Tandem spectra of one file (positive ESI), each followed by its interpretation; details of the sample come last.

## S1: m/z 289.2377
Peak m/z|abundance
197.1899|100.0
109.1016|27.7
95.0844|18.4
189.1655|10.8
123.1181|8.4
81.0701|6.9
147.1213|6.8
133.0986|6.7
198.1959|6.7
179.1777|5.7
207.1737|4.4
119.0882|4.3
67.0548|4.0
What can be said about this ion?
Candidate ion formulas, none certain: C16H33O4+ 0.73. Top candidate: [M+H]+ of C16H32O4. Under C16H33O4+: fragment formulas: 207.1737 C14H23O+, 197.1899 C13H25O+, 109.1016 C8H13+, 81.0701 C6H9+. Eluted at 405 s.

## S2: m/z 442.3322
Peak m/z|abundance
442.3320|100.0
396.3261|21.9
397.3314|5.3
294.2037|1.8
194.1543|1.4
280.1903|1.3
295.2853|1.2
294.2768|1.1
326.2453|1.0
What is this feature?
Ion formula probably C28H44NO3+. (p = 0.90). Eluted at 480 s.
Peaks: 442.3320 = C28H44NO3+ precursor; 396.3261 = C27H42NO+; 280.1903 = C16H26NO3+; 194.1543 = C12H20NO+

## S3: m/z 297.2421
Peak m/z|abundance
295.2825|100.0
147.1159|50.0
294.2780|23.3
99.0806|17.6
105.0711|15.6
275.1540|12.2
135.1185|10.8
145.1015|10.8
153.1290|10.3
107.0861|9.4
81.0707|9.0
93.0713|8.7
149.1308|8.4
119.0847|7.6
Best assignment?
Composition C18H33O3+; not identified further. Much of the strong signal is not assigned to this ion. Eluted at 448 s.

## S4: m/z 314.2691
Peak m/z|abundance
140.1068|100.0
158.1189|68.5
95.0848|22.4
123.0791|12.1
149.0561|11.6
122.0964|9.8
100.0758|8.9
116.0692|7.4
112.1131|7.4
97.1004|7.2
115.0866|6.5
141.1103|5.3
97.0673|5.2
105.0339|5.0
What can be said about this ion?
C18H36NO3+; most likely C18H35NO3 as [M+H]+. No structure assigned. A better scan would help confirm this. (p = 0.79). Eluted at 328 s.
Peaks: 140.1068 = C8H14NO+; 122.0964 = C8H12N+; 112.1131 = C7H14N+; 105.0339 = C7H5O+; 100.0758 = C5H10NO+; 97.1004 = C7H13+; 95.0848 = C7H11+

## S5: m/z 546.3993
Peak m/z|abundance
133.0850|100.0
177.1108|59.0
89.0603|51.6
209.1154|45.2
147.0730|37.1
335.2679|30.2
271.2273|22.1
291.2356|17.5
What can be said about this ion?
Ion formula probably C29H56NO8+. A better scan would help confirm this. Eluted at 429 s.

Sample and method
Source given for the study: food metagenome
Acquired on: maXis
Study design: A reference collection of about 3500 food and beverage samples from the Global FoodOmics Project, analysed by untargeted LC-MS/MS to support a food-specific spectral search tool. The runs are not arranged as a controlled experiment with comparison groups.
Extract: ethanol
Method: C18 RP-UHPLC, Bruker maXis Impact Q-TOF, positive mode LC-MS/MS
Material: food and beverage
Title: Global Foodomics dataset 3500
